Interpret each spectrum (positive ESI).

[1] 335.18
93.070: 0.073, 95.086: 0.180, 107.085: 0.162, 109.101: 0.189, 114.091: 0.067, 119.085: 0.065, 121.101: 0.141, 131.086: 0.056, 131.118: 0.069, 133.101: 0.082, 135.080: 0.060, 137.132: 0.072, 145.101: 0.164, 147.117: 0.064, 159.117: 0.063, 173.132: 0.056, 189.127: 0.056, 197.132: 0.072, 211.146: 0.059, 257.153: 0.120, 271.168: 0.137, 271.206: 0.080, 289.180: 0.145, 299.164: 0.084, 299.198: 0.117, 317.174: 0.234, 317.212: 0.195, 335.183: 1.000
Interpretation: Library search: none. Formula: undetermined. Small ions: 173.132 C13H17+, 159.117 C12H15+, 147.117 C11H15+, 145.101 C11H13+, 137.132 C10H17+, 135.080 C9H11O+, 133.101 C10H13+, 131.118 C6H15N2O+, 131.086 C10H11+, 121.101 C9H13+, 119.085 C9H11+, 114.091 C6H12NO+, 109.101 C8H13+, 107.085 C8H11+, 95.086 C7H11+, 93.070 C7H9+. RT 8.4 min.

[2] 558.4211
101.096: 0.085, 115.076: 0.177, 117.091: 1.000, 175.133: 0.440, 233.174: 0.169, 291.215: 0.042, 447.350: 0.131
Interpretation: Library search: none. Formula: undetermined. Small ions: 117.091 C6H13O2+, 115.076 C6H11O2+, 101.096 C6H13O+. RT 8.4 min.

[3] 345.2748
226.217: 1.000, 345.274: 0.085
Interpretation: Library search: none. Formula: undetermined. RT 8.4 min.

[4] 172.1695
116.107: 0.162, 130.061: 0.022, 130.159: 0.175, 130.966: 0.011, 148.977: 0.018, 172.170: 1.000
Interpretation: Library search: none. Formula: undetermined. Small ions: 130.159 C8H20N+, 116.107 C6H14NO+. RT 8.4 min.

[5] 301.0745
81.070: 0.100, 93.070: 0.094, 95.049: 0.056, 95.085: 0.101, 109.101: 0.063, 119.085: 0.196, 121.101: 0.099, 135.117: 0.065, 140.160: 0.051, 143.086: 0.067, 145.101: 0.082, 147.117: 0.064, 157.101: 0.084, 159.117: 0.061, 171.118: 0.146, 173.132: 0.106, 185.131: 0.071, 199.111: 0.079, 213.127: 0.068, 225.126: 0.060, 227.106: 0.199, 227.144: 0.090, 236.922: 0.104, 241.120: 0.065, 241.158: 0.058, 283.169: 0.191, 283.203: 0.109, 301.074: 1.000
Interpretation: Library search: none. Formula: undetermined. Small ions: 159.117 C12H15+, 157.101 C12H13+, 147.117 C11H15+, 145.101 C11H13+, 143.086 C11H11+, 135.117 C10H15+, 121.101 C9H13+, 119.085 C9H11+, 109.101 C8H13+, 95.085 C7H11+, 93.070 C7H9+, 81.070 C6H9+. RT 8.5 min.

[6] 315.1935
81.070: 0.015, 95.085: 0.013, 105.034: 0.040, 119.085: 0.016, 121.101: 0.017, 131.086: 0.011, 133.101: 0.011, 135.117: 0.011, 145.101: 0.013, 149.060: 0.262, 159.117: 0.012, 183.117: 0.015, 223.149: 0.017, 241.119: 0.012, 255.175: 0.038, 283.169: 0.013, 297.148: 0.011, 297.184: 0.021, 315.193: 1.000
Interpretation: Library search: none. Formula: undetermined. Small ions: 121.101 C9H13+, 119.085 C9H11+, 95.085 C7H11+, 81.070 C6H9+. RT 8.5 min.

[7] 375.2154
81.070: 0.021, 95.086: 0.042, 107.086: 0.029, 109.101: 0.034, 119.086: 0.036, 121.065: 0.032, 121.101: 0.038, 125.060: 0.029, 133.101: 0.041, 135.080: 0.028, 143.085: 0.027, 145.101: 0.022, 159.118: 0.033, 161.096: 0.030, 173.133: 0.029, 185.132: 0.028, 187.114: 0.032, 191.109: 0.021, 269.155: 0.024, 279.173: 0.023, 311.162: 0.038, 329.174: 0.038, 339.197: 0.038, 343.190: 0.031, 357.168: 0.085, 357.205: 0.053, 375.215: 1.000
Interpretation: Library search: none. Formula: undetermined. Small ions: 173.133 C13H17+, 145.101 C11H13+, 143.085 C11H11+, 133.101 C10H13+, 125.060 C7H9O2+, 121.101 C9H13+, 121.065 C8H9O+, 119.086 C9H11+, 109.101 C8H13+, 107.086 C8H11+, 95.086 C7H11+, 81.070 C6H9+. RT 8.4 min.

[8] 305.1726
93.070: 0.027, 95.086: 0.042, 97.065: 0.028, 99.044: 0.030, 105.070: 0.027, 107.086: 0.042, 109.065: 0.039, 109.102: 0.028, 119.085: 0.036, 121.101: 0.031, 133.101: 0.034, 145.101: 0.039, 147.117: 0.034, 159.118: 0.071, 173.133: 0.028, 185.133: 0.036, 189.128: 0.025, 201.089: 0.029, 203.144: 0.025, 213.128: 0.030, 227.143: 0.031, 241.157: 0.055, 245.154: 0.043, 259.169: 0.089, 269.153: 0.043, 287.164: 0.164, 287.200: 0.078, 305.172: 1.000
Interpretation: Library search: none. Formula: undetermined. Small ions: 147.117 C11H15+, 133.101 C10H13+, 121.101 C9H13+, 119.085 C9H11+, 109.102 C8H13+, 109.065 C7H9O+, 107.086 C8H11+, 105.070 C8H9+, 99.044 C5H7O2+, 97.065 C6H9O+, 95.086 C7H11+, 93.070 C7H9+. RT 8.4 min.

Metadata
Source given for the study: environmental samples
Mass spectrometer: Q Exactive
Study design: Non-targeted LC-MS/MS of dissolved organic matter extracted from coral reef seawater collected during a cruise across several reef sites. The design compares reef water samples from different sites, with system blanks as controls.
Material: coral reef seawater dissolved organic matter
Extract: PPL solid phase extraction
Setting: coral reef
Title: Coral Reef DOM - HRAMP
